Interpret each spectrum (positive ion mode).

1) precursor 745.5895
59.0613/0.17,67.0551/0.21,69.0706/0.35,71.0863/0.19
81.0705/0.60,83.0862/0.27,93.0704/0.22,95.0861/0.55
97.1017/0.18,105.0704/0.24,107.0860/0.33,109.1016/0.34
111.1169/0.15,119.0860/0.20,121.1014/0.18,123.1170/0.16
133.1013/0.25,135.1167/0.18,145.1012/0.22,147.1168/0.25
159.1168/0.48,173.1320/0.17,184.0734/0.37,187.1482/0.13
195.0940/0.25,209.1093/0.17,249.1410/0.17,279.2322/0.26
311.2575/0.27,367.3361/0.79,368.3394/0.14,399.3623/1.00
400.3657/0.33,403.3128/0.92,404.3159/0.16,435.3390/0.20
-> Small ions: 119.0860 C9H11+, 111.1169 C8H15+, 109.1016 C8H13+, 107.0860 C8H11+, 105.0704 C8H9+, 97.1017 C7H13+, 95.0861 C7H11+, 93.0704 C7H9+, 83.0862 C6H11+, 81.0705 C6H9+, 71.0863 C5H11+, 69.0706 C5H9+, 67.0551 C5H7+, 59.0613 C2H7N2+. No formula scored well. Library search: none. RT = 14.5 min

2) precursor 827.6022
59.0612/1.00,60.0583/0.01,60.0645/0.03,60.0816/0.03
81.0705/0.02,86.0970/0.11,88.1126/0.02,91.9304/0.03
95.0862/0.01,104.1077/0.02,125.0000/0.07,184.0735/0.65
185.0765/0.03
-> Small ions: 86.0970 C5H12N+, 59.0612 C2H7N2+. No formula scored well. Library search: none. RT = 14.5 min

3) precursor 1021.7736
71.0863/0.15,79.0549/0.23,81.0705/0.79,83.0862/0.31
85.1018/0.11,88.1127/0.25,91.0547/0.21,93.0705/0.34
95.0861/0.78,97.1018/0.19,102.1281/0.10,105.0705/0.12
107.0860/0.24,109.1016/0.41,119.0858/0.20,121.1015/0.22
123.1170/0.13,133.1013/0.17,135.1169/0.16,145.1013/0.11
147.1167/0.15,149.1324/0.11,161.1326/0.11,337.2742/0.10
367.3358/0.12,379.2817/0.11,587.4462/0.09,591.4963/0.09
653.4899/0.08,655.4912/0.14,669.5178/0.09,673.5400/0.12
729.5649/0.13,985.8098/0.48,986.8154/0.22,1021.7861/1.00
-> Small ions: 121.1015 C9H13+, 119.0858 C9H11+, 109.1016 C8H13+, 107.0860 C8H11+, 105.0705 C8H9+, 102.1281 C6H16N+, 97.1018 C7H13+, 95.0861 C7H11+, 93.0705 C7H9+, 91.0547 C7H7+, 88.1127 C5H14N+, 85.1018 C6H13+, 83.0862 C6H11+, 81.0705 C6H9+, 79.0549 C6H7+, 71.0863 C5H11+. No formula scored well. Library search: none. RT = 14.5 min

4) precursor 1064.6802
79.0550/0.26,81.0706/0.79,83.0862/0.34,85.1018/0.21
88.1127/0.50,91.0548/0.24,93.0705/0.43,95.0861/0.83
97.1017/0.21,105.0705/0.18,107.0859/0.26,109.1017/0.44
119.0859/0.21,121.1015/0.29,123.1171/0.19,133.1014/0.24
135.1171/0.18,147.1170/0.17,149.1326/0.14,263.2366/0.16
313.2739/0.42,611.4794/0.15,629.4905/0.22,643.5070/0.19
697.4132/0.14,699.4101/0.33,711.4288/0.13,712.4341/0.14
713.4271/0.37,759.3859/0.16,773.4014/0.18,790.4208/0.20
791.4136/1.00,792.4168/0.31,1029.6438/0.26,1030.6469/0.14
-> Mass differences fit H2O + NH3 to 1029.6438. Small ions: 123.1171 C9H15+, 121.1015 C9H13+, 119.0859 C9H11+, 109.1017 C8H13+, 107.0859 C8H11+, 105.0705 C8H9+, 97.1017 C7H13+, 95.0861 C7H11+, 93.0705 C7H9+, 91.0548 C7H7+, 88.1127 C5H14N+, 85.1018 C6H13+, 83.0862 C6H11+, 81.0706 C6H9+, 79.0550 C6H7+. No formula scored well. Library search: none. RT = 14.5 min

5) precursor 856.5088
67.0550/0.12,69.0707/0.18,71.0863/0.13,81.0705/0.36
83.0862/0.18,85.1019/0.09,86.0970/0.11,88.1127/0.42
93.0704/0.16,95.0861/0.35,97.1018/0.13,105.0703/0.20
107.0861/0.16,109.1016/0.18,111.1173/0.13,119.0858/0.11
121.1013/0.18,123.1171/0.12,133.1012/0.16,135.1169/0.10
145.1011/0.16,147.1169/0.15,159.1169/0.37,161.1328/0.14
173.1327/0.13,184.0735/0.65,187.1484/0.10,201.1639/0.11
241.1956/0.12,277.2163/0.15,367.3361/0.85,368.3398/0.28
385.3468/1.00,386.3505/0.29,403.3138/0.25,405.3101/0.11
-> Small ions: 123.1171 C9H15+, 119.0858 C9H11+, 111.1173 C8H15+, 109.1016 C8H13+, 107.0861 C8H11+, 105.0703 C8H9+, 97.1018 C7H13+, 95.0861 C7H11+, 93.0704 C7H9+, 88.1127 C5H14N+, 86.0970 C5H12N+, 85.1019 C6H13+, 83.0862 C6H11+, 81.0705 C6H9+, 71.0863 C5H11+, 69.0707 C5H9+, 67.0550 C5H7+. No formula scored well. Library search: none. RT = 14.5 min

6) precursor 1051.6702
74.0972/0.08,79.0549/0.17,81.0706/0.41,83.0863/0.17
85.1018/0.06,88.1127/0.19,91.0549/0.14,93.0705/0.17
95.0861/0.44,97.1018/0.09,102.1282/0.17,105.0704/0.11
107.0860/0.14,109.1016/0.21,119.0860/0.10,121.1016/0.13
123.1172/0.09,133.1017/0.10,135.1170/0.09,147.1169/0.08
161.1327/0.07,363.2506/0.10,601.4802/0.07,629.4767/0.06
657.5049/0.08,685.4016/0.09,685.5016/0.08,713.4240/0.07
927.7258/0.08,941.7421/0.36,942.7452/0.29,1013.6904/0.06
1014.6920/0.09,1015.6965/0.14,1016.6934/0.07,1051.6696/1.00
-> Mass differences fit HCl to 1015.6965. Small ions: 133.1017 C10H13+, 123.1172 C9H15+, 121.1016 C9H13+, 119.0860 C9H11+, 109.1016 C8H13+, 107.0860 C8H11+, 105.0704 C8H9+, 102.1282 C6H16N+, 97.1018 C7H13+, 95.0861 C7H11+, 93.0705 C7H9+, 91.0549 C7H7+, 88.1127 C5H14N+, 85.1018 C6H13+, 83.0863 C6H11+, 81.0706 C6H9+, 79.0549 C6H7+, 74.0972 C4H12N+. No formula scored well. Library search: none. RT = 14.6 min

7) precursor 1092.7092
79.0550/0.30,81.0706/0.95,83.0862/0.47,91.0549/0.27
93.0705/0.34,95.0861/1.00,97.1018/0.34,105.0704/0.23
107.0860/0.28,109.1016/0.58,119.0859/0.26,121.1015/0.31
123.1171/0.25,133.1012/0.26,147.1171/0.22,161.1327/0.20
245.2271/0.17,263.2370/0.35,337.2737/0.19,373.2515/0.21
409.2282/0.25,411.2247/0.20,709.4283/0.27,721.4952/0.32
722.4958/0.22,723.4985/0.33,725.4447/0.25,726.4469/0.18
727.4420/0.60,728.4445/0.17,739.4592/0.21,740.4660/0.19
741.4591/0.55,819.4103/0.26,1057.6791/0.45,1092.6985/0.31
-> Mass differences fit H2O + NH3 to 1057.6791. Small ions: 123.1171 C9H15+, 121.1015 C9H13+, 119.0859 C9H11+, 109.1016 C8H13+, 107.0860 C8H11+, 105.0704 C8H9+, 97.1018 C7H13+, 95.0861 C7H11+, 93.0705 C7H9+, 91.0549 C7H7+, 83.0862 C6H11+, 81.0706 C6H9+, 79.0550 C6H7+. No formula scored well. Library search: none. RT = 14.6 min

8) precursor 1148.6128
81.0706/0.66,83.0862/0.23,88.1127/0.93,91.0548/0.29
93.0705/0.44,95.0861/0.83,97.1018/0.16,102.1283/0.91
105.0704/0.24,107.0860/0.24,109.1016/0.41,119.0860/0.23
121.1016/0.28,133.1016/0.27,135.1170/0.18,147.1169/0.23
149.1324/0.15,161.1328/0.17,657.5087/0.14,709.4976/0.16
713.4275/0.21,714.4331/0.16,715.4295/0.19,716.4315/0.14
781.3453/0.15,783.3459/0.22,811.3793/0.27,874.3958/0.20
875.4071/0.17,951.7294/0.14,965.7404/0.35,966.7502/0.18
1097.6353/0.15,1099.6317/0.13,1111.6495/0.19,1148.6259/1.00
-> Small ions: 133.1016 C10H13+, 121.1016 C9H13+, 119.0860 C9H11+, 109.1016 C8H13+, 107.0860 C8H11+, 105.0704 C8H9+, 102.1283 C6H16N+, 97.1018 C7H13+, 95.0861 C7H11+, 93.0705 C7H9+, 91.0548 C7H7+, 88.1127 C5H14N+, 83.0862 C6H11+, 81.0706 C6H9+. No formula scored well. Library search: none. RT = 14.6 min

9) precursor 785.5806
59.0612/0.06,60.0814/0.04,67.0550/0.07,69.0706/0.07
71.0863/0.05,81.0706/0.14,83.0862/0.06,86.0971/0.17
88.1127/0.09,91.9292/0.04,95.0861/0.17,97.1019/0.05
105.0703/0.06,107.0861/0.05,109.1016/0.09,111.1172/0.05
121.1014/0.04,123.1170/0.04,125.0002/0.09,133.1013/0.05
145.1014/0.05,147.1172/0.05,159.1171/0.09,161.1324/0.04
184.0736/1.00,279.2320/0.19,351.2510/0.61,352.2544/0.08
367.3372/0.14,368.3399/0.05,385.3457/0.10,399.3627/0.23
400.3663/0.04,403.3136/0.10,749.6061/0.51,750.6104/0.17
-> Mass differences fit HCl to 749.6061. Small ions: 109.1016 C8H13+, 105.0703 C8H9+, 97.1019 C7H13+, 95.0861 C7H11+, 88.1127 C5H14N+, 86.0971 C5H12N+, 83.0862 C6H11+, 81.0706 C6H9+, 69.0706 C5H9+, 67.0550 C5H7+, 59.0612 C2H7N2+. No formula scored well. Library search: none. RT = 14.6 min

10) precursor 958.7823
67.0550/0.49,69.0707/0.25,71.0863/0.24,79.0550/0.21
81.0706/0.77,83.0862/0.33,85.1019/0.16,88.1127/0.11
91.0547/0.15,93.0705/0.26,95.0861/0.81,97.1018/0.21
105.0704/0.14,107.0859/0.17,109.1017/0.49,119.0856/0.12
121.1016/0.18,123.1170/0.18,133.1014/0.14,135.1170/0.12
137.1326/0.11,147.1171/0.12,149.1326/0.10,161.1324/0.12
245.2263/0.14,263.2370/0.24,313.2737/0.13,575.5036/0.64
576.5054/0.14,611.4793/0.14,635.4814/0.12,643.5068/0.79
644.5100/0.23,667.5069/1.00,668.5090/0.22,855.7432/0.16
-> Small ions: 121.1016 C9H13+, 109.1017 C8H13+, 107.0859 C8H11+, 105.0704 C8H9+, 97.1018 C7H13+, 95.0861 C7H11+, 93.0705 C7H9+, 91.0547 C7H7+, 88.1127 C5H14N+, 85.1019 C6H13+, 83.0862 C6H11+, 81.0706 C6H9+, 79.0550 C6H7+, 71.0863 C5H11+, 69.0707 C5H9+, 67.0550 C5H7+. No formula scored well. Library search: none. RT = 14.6 min

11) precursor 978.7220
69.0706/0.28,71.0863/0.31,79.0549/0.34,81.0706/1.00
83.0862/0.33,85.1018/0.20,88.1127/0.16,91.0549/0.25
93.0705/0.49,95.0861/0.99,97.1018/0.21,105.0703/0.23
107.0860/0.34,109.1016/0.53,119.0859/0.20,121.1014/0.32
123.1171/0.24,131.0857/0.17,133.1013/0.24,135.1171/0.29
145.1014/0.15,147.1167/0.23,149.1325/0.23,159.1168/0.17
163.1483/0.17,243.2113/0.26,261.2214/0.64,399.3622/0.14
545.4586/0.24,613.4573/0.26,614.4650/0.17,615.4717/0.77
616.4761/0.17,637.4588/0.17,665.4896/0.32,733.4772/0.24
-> Small ions: 123.1171 C9H15+, 121.1014 C9H13+, 119.0859 C9H11+, 109.1016 C8H13+, 107.0860 C8H11+, 105.0703 C8H9+, 97.1018 C7H13+, 95.0861 C7H11+, 93.0705 C7H9+, 91.0549 C7H7+, 88.1127 C5H14N+, 85.1018 C6H13+, 83.0862 C6H11+, 81.0706 C6H9+, 79.0549 C6H7+, 71.0863 C5H11+, 69.0706 C5H9+. No formula scored well. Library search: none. RT = 14.6 min

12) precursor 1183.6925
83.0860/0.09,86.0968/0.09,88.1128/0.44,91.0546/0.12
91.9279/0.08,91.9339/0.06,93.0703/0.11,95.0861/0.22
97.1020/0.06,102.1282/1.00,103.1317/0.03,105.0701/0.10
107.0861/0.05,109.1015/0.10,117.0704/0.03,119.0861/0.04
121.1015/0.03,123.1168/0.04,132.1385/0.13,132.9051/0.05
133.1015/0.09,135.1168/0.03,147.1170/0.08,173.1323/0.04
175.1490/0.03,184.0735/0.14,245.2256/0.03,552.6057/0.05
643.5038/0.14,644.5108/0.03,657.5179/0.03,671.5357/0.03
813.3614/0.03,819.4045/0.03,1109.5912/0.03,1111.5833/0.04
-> Small ions: 132.1385 C7H18NO+, 109.1015 C8H13+, 107.0861 C8H11+, 105.0701 C8H9+, 102.1282 C6H16N+, 97.1020 C7H13+, 95.0861 C7H11+, 93.0703 C7H9+, 91.0546 C7H7+, 88.1128 C5H14N+, 86.0968 C5H12N+, 83.0860 C6H11+. No formula scored well. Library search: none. RT = 14.6 min

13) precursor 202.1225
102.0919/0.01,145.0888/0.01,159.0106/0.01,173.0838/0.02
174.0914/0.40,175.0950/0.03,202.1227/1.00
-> [M+H]+ of C13H15NO; best candidate, uncertain: 6-ethoxy-2,4-dimethylquinoline, CCOc1ccc2nc(C)cc(C)c2c1. RT = 14.6 min.
Peak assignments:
174.0914: C11H12NO+
202.1227: C13H16NO+ precursor
Possible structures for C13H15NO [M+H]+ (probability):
6-ethoxy-2,4-dimethylquinoline, CCOc1ccc2nc(C)cc(C)c2c1: 66%
not listed: 34%

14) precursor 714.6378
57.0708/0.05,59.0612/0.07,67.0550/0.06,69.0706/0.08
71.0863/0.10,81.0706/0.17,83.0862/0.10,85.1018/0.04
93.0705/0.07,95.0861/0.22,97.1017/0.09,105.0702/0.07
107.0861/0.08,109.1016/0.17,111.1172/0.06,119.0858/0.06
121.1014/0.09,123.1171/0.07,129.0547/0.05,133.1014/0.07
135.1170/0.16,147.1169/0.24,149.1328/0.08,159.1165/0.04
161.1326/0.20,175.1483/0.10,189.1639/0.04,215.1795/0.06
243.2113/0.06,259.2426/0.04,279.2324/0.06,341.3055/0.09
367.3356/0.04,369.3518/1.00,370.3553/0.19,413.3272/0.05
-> Tentative composition C46H84NO4+. RT = 14.6 min.
Peak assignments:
57.0708: C4H9+
67.0550: C5H7+
69.0706: C5H9+
71.0863: C5H11+
81.0706: C6H9+
83.0862: C6H11+
93.0705: C7H9+
95.0861: C7H11+
97.1017: C7H13+
105.0702: C8H9+
107.0861: C8H11+
109.1016: C8H13+
111.1172: C8H15+
119.0858: C9H11+
121.1014: C9H13+
123.1171: C9H15+
129.0547: C6H9O3+
133.1014: C10H13+
135.1170: C10H15+
147.1169: C11H15+
149.1328: C11H17+
159.1165: C12H15+
161.1326: C12H17+
175.1483: C13H19+
189.1639: C14H21+
215.1795: C16H23+
243.2113: C18H27+
279.2324: C18H31O2+
341.3055: C21H41O3+
367.3356: C27H43+
369.3518: C27H45+

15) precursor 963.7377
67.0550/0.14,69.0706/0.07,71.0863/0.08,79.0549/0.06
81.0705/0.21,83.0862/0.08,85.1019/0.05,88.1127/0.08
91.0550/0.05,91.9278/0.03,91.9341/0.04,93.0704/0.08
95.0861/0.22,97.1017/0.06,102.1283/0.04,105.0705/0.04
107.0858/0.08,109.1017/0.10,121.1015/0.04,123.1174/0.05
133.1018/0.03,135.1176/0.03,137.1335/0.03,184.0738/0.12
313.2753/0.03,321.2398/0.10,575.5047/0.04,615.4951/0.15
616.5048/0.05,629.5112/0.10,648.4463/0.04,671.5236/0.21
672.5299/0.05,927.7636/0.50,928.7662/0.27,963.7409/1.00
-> Mass differences fit HCl to 927.7636. Small ions: 137.1335 C10H17+, 135.1176 C10H15+, 133.1018 C10H13+, 123.1174 C9H15+, 121.1015 C9H13+, 109.1017 C8H13+, 107.0858 C8H11+, 105.0705 C8H9+, 102.1283 C6H16N+, 97.1017 C7H13+, 95.0861 C7H11+, 93.0704 C7H9+, 91.0550 C7H7+, 88.1127 C5H14N+, 85.1019 C6H13+, 83.0862 C6H11+, 81.0705 C6H9+, 79.0549 C6H7+, 71.0863 C5H11+, 69.0706 C5H9+, 67.0550 C5H7+. No formula scored well. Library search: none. RT = 14.6 min

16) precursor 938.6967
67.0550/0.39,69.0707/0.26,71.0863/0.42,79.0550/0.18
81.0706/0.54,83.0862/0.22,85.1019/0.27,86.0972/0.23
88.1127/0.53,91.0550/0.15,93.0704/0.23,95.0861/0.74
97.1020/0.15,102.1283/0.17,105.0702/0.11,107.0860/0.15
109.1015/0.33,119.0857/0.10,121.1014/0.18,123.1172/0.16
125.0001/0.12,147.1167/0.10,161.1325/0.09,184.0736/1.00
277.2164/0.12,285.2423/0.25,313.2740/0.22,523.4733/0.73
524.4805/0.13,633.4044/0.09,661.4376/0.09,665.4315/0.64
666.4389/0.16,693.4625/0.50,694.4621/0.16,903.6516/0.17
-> Small ions: 123.1172 C9H15+, 121.1014 C9H13+, 109.1015 C8H13+, 107.0860 C8H11+, 105.0702 C8H9+, 102.1283 C6H16N+, 97.1020 C7H13+, 95.0861 C7H11+, 93.0704 C7H9+, 91.0550 C7H7+, 88.1127 C5H14N+, 86.0972 C5H12N+, 85.1019 C6H13+, 83.0862 C6H11+, 81.0706 C6H9+, 79.0550 C6H7+, 71.0863 C5H11+, 69.0707 C5H9+, 67.0550 C5H7+. No formula scored well. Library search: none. RT = 14.6 min

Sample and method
Sample origin: Homo sapiens
Acquired on: Q-Exactive
Preparation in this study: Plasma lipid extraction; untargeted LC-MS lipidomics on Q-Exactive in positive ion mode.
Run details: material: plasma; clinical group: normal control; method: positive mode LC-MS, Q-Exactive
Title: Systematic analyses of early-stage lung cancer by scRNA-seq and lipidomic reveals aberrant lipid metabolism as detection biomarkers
